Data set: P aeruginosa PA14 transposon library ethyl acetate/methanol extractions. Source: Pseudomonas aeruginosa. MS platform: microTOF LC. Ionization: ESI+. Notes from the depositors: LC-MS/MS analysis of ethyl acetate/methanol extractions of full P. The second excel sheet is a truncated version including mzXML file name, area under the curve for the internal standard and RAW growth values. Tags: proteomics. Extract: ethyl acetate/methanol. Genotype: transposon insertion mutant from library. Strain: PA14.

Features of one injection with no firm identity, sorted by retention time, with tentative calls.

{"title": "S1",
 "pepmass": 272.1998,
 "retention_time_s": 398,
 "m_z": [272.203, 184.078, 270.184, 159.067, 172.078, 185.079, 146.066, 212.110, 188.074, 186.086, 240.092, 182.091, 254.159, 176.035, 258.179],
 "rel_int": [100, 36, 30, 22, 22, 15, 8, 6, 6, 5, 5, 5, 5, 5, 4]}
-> Best ion formula, uncertain: C18H26NO+. This scan alone may not settle the call.

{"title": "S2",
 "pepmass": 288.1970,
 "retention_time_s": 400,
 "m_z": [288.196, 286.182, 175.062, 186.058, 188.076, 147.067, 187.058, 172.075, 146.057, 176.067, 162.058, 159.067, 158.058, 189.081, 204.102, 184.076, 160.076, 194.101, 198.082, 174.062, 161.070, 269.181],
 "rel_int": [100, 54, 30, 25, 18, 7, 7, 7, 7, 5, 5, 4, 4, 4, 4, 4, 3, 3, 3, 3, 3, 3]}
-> The ion is C18H26NO2+.

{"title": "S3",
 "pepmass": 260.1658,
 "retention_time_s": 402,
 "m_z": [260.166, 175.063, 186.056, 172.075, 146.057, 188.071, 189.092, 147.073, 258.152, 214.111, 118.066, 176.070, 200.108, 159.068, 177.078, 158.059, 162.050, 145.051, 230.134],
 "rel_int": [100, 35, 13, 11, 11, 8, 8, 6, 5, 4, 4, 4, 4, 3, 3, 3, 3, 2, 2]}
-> Likely formula C16H21NO2 ([M+H]+, ion C16H22NO2+). This scan alone may not settle the call.
Fragment ions: 260.166: precursor | 200.108: C13H14NO+ | 189.092: C12H13O2+ | 188.071: C11H10NO2+ | 176.070: C10H10NO2+ | 172.075: C11H10NO+ | 158.059: C10H8NO+ | 118.066: C8H8N+
Candidates for C16H21NO2 [M+H]+, with the chance of each: 0.26 2-heptyl-3-hydroxy-4(1H)-Quinolone, CCCCCCCc1nc2ccccc2c(O)c1O | 0.74 something else

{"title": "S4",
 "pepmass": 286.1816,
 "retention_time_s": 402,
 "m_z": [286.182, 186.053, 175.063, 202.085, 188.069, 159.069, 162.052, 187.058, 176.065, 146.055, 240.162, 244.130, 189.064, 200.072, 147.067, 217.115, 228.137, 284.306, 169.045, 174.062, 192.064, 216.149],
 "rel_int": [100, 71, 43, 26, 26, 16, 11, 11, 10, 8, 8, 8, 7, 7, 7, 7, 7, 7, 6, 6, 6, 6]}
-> Reads as calcium adduct ion (CaC15H29NNa+).

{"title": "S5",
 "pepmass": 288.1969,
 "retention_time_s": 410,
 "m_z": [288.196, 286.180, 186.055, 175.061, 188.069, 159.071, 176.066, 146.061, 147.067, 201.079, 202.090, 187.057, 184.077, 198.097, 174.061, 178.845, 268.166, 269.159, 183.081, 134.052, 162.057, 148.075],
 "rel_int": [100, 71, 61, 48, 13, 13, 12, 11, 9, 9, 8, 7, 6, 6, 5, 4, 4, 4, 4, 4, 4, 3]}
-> The ion is C18H26NO2+.

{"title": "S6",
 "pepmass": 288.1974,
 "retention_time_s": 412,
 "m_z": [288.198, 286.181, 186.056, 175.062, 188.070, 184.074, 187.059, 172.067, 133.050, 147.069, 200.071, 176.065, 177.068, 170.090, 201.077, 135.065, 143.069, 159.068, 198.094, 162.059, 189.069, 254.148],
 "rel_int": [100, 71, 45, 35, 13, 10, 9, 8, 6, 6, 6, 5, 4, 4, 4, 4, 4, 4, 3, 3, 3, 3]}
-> Reads as calcium adduct ion (CaC17H30N+).

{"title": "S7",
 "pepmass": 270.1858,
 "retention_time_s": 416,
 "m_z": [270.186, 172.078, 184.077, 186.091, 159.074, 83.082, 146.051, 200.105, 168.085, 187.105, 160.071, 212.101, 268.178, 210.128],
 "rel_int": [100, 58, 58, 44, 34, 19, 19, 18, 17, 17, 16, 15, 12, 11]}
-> Best ion formula, uncertain: C18H24NO+.

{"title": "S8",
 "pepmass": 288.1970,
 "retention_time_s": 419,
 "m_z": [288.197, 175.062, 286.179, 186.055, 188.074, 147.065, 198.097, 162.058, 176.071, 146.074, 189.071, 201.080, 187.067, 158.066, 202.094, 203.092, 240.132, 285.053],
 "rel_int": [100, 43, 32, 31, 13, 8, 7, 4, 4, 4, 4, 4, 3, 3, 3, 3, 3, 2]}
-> Best ion formula, uncertain: C18H26NO2+. This scan alone may not settle the call.

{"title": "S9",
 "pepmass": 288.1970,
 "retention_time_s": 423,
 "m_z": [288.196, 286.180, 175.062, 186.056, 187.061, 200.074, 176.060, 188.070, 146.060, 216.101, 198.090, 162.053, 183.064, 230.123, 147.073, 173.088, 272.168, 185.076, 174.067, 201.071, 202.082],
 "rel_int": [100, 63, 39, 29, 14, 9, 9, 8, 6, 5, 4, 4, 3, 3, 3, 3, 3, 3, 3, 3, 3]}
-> Reads as calcium adduct ion (CaC17H30N+).

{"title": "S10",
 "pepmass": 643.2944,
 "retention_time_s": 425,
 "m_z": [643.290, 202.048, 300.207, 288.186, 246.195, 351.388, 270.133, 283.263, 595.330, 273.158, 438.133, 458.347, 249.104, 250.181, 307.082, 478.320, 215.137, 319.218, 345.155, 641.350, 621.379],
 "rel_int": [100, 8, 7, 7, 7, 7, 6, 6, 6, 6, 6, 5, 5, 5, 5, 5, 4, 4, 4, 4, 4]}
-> Best ion formula, uncertain: C33H50NaO7P2+. This ion alone may not settle the call.
Fragment ions: 643.290: precursor | 283.263: C18H35O2+

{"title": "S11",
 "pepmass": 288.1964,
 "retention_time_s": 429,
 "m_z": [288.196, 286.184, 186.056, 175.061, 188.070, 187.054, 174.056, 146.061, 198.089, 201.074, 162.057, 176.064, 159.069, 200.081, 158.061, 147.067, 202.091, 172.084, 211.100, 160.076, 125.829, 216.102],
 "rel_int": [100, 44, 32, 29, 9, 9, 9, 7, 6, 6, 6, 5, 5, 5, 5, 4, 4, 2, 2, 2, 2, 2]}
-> The ion is C18H26NO2+.

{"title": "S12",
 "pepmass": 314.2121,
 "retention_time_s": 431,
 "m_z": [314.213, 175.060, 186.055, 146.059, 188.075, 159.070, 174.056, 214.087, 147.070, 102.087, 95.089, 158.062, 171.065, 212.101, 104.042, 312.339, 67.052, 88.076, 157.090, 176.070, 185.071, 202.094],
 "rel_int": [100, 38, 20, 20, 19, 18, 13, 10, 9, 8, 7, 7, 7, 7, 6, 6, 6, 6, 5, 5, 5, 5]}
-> Likely formula C20H27NO2 ([M+H]+, ion C20H28NO2+).

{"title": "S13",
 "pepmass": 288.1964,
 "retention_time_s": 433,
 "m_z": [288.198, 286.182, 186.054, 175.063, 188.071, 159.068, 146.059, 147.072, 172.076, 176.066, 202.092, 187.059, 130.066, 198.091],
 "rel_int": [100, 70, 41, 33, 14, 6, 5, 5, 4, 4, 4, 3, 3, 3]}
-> The ion is C18H26NO2+.

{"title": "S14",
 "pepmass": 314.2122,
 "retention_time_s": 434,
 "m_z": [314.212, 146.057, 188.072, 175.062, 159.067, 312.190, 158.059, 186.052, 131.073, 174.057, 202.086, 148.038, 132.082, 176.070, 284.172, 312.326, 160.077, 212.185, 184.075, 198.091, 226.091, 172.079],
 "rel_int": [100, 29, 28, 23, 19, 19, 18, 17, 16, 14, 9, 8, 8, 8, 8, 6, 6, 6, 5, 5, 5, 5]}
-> Likely formula C20H27NO2 ([M+H]+, ion C20H28NO2+). Class: Quinolines and derivatives.
Fragment ions: 314.212: precursor | 202.086: C12H12NO2+ | 198.091: C13H12NO+ | 188.072: C11H10NO2+ | 184.075: C12H10NO+ | 176.070: C10H10NO2+ | 160.077: C10H10NO+ | 158.059: C10H8NO+ | 148.038: C8H6NO2+ | 132.082: C9H10N+
Candidates for C20H27NO2 [M+H]+, with the chance of each: 0.34 1-hydroxy-2-[(Z)-undec-4-enyl]quinolin-4-one, CCCCCCC=CCCCc1cc(=O)c2ccccc2n1O | 0.22 1-methoxy-3-methyl-2-[(E)-non-2-enyl]quinolin-4-one, CCCCCCC=CCc1c(C)c(=O)c2ccccc2n1OC | 0.44 something else

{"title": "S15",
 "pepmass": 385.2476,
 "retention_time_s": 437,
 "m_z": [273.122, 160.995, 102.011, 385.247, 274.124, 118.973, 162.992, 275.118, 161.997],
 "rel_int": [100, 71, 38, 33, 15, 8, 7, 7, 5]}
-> Likely formula C19H36N4S2 ([M+H]+, ion C19H37N4S2+).
Fragment ions: 385.247: precursor | 273.122: C11H21N4S2+ | 118.973: C2H3N2S2+
Candidates for C19H36N4S2 [M+H]+, with the chance of each: 0.23 4,6-bis(octylsulfanyl)-1,3,5-triazin-2-amine, CCCCCCCCSc1nc(N)nc(SCCCCCCCC)n1 | 0.09 6-(dioctylamino)-1H-1,3,5-triazine-2,4-dithione, CCCCCCCCN(CCCCCCCC)c1nc(=S)[nH]c(=S)[nH]1 | 0.07 CCCCC(CC)CSc1nc(N)nc(SCC(CC)CCCC)n1 (in silico) | 0.03 6-[bis(2-ethylhexyl)amino]-1H-1,3,5-triazine-2,4-dithione, CCCCC(CC)CN(CC(CC)CCCC)c1nc(=S)[nH]c(=S)[nH]1 | 0.58 something else

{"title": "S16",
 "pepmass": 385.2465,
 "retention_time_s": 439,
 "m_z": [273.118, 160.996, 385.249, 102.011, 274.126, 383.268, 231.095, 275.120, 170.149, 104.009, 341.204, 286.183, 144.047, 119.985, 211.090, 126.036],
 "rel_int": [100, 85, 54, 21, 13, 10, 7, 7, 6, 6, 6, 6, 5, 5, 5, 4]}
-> Likely formula C19H36N4S2 ([M+H]+, ion C19H37N4S2+).
Fragment ions: 385.249: precursor | 341.204: C18H33N2S2+ | 273.118: C11H21N4S2+ | 126.036: C6H8NS+
Candidates for C19H36N4S2 [M+H]+, with the chance of each: 0.23 4,6-bis(octylsulfanyl)-1,3,5-triazin-2-amine, CCCCCCCCSc1nc(N)nc(SCCCCCCCC)n1 | 0.09 6-(dioctylamino)-1H-1,3,5-triazine-2,4-dithione, CCCCCCCCN(CCCCCCCC)c1nc(=S)[nH]c(=S)[nH]1 | 0.07 CCCCC(CC)CSc1nc(N)nc(SCC(CC)CCCC)n1 (in silico) | 0.03 6-[bis(2-ethylhexyl)amino]-1H-1,3,5-triazine-2,4-dithione, CCCCC(CC)CN(CC(CC)CCCC)c1nc(=S)[nH]c(=S)[nH]1 | 0.58 something else

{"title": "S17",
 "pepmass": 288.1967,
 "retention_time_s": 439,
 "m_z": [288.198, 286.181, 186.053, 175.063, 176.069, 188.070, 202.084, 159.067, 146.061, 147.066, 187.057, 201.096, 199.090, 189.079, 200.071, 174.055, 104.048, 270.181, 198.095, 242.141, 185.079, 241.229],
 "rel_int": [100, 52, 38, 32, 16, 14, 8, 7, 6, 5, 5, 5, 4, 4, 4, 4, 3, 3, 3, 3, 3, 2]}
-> The ion is C18H26NO2+.

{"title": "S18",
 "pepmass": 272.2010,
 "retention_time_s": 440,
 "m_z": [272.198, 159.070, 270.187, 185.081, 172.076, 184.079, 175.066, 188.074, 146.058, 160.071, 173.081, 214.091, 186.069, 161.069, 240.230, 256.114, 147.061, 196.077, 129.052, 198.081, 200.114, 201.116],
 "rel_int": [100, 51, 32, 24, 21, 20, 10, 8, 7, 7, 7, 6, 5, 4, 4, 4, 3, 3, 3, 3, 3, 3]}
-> Best ion formula, uncertain: C18H26NO+. This scan alone may not settle the call.

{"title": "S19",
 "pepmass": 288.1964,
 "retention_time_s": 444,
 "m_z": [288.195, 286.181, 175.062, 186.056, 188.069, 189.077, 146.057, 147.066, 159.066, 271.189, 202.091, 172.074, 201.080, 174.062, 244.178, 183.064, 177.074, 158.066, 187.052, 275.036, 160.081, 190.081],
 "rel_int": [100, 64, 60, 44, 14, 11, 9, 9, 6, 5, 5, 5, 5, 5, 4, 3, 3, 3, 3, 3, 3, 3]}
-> The ion is C18H26NO2+.

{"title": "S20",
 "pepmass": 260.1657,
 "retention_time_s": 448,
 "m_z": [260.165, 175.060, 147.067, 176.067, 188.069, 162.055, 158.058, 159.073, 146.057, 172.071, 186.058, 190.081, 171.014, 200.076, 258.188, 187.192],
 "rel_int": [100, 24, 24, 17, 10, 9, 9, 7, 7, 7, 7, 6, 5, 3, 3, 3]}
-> Best ion formula, uncertain: C16H22NO2+.

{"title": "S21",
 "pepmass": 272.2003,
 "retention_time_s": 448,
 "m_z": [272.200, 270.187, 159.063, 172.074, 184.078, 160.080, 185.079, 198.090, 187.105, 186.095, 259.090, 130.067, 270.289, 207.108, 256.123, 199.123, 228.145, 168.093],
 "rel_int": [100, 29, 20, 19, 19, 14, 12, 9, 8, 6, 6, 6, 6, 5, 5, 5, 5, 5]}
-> Best ion formula, uncertain: C18H26NO+. This scan alone may not settle the call.

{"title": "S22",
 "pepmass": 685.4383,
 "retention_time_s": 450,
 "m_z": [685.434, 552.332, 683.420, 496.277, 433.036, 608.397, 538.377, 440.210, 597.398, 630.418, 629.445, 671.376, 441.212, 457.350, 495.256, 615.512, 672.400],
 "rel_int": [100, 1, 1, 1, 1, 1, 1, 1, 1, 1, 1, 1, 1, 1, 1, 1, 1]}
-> Likely formula C42H63O4P ([M+Na]+, ion C42H63NaO4P+). This ion alone may not settle the call.
Fragment ions: 685.434: precursor | 457.350: C33H45O+ | 441.212: C24H35NaO4P+
